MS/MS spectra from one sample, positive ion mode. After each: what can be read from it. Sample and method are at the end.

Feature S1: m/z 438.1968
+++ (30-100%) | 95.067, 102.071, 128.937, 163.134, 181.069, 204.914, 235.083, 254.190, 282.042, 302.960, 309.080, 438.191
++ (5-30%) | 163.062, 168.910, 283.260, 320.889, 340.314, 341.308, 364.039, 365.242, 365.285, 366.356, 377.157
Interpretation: Best ion formula, uncertain: C24H30NaO6+. What was isolated is the M+1 isotope of that ion. Retention 6.2 min.

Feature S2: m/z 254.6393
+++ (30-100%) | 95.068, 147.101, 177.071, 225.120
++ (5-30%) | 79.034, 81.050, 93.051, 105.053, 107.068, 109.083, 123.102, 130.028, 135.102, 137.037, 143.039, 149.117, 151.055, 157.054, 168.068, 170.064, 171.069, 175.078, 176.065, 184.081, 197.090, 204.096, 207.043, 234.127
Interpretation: Unknown. Retention 5.8 min.

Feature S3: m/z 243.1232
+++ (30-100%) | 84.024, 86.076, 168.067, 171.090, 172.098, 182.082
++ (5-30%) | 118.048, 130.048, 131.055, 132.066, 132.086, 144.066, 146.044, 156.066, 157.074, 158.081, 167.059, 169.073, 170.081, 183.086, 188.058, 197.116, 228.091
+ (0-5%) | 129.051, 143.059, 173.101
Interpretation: Small ions: 168.067 C8H10NO3+. Retention 2.6 min.

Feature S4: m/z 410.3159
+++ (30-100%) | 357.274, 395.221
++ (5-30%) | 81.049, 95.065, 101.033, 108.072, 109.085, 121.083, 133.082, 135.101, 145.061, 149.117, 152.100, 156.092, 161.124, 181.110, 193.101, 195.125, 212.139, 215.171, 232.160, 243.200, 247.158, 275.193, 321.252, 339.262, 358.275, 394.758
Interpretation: Small ions: 149.117 C7H17O3+, 135.101 C6H15O3+. Retention 5.8 min.

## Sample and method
Acquired on: maXis
Run type: medium control
Strain: Propionibacterium acnes HL002PA2
Medium: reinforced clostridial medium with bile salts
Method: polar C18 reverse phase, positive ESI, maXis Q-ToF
Extract: methanol
Time: 72 h anaerobic incubation
Dataset: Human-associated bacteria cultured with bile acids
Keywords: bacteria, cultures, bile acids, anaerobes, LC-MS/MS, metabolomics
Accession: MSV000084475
